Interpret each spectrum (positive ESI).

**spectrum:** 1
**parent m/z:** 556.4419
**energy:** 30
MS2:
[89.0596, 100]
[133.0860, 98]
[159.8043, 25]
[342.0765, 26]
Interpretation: Likely formula C28H58O9 ([M+NH4]+, ion C28H62NO9+). Likely class: Organooxygen compounds. Estimated probability 0.90. RT 959 s.
Assigned peaks: 133.0860 = C6H13O3+ | 89.0596 = C4H9O2+
Structure candidates for C28H58O9 [M+NH4]+, most likely first: Octaethylene glycol monododecyl ether, CCCCCCCCCCCCOCCOCCOCCOCCOCCOCCOCCOCCO (48%) | CCCCCCOCCOCCOCCOCCOCCOCCOCCOCCOCCCCCC (12%) | CCCCCCCOCCOCCOCCOCCOCCOCCOCCOCCOCCCCC (10%) | not listed (30%)

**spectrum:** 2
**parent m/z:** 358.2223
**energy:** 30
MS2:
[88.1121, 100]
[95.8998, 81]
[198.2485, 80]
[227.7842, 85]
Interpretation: Ion formula probably C18H32NO6+. Some main peaks are unassigned, so the spectrum may be mixed. RT 959 s.

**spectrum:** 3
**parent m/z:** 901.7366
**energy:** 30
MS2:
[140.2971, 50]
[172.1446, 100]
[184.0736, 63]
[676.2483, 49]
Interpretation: Ion formula probably C51H102N2O8P+. RT 959 s.
Assigned peaks: 184.0736 = C5H15NO4P+

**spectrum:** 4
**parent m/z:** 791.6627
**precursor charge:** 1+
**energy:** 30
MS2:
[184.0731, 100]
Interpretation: Ion formula probably C44H92N2O7P+. Estimated probability 0.72. RT 960 s.
Assigned peaks: 184.0731 = C5H15NO4P+

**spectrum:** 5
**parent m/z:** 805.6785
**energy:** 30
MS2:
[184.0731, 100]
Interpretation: Ion formula probably C45H94N2O7P+. Estimated probability 0.74. RT 960 s.
Assigned peaks: 184.0731 = C5H15NO4P+

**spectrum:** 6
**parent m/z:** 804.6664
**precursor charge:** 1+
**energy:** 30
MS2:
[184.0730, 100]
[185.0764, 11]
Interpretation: Ion formula probably C45H92N2O7P+. The selected precursor is its M+1 isotope peak. Estimated probability 0.70. The spectrum may be mixed. RT 960 s.

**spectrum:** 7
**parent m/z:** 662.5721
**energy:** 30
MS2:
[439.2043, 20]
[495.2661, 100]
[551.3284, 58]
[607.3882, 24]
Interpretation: Composition C41H76NO5+; not identified further. Some main peaks are unassigned, so the spectrum may be mixed. RT 960 s.

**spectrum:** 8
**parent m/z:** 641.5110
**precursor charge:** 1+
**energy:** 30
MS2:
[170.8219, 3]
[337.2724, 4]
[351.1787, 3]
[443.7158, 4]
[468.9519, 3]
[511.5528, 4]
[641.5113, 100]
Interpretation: Composition C39H70NaO5+; not identified further. Another ion of the same compound would help confirm this. RT 960 s.

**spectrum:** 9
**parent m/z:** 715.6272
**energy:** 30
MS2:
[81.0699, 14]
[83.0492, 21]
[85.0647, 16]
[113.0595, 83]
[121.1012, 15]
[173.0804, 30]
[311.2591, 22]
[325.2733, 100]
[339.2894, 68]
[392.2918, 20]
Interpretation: Ion formula probably C42H84NO7+. The selected precursor is its M+1 isotope peak. Estimated probability 0.73. RT 960 s.

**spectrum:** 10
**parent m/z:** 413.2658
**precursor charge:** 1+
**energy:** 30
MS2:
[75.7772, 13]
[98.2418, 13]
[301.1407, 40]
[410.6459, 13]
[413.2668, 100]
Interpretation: Likely formula C24H38O4 ([M+Na]+, ion C24H38NaO4+). This scan alone may not settle the call. Estimated probability 0.75. RT 960 s.
Assigned peaks: 413.2668 = C24H38NaO4+ precursor | 301.1407 = C16H22NaO4+
Structure candidates for C24H38O4 [M+Na]+, most likely first: Dioctyl Phthalate, CCCCCCCCOC(=O)c1ccccc1C(=O)OCCCCCCCC (29%) | Diisooctyl phthalate, CC(C)CCCCCOC(=O)c1ccccc1C(=O)OCCCCCC(C)C (5%) | not listed (66%)

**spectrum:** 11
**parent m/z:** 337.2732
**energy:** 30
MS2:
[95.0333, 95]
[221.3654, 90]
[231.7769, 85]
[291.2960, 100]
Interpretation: Ion formula probably C21H37O3+. Possibly formed in the source. Some main peaks are unassigned, so the spectrum may be mixed. RT 961 s.

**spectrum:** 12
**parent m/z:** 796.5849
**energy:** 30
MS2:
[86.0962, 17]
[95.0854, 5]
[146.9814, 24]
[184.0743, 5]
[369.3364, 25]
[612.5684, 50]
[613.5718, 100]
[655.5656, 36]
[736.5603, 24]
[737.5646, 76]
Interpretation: Composition C45H83NO8P+; not identified further. The spectrum may be mixed. RT 961 s.

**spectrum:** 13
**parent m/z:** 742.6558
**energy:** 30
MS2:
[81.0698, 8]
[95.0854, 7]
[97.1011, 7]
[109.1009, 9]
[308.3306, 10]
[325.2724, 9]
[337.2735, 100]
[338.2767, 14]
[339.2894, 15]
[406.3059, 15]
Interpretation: Formula candidates: C44H88NO7+, score 0.93. Assuming C44H88NO7+: fragments: 339.2894 C21H39O3+, 337.2735 C21H37O3+, 325.2724 C20H37O3+, 308.3306 C21H42N+, 109.1009 C8H13+, 97.1011 C7H13+, 95.0854 C7H11+, 81.0698 C6H9+. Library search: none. The spectrum may be mixed. RT 961 s.

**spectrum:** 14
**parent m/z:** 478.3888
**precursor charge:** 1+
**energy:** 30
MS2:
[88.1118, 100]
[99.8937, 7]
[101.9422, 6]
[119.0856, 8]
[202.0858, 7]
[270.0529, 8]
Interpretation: Ion formula probably C29H52NO4+. Likely class: Steroids and steroid derivatives. Estimated probability 0.87. RT 961 s.
Assigned peaks: 202.0858 = C12H12NO2+ | 119.0856 = C9H11+ | 88.1118 = C5H14N+

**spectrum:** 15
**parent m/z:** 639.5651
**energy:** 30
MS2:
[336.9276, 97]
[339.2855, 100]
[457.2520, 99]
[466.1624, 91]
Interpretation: Ion formula probably C38H75N2O5+. Another ion of the same compound would help confirm this. Some main peaks are unassigned, so the spectrum may be mixed. RT 961 s.

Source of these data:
Sample origin: Caenorhabditis elegans
Mass spectrometer: Thermo Orbitrap ID-X Tribrid
Run details: medium: NGM plates with OP50, 51 mM NaCl; genotype: wild type; method: positive mode lipidomics, C18; material: whole worms (day 1 adults); time: day 1 adult; sample source: C.Elegans tissue
Dataset: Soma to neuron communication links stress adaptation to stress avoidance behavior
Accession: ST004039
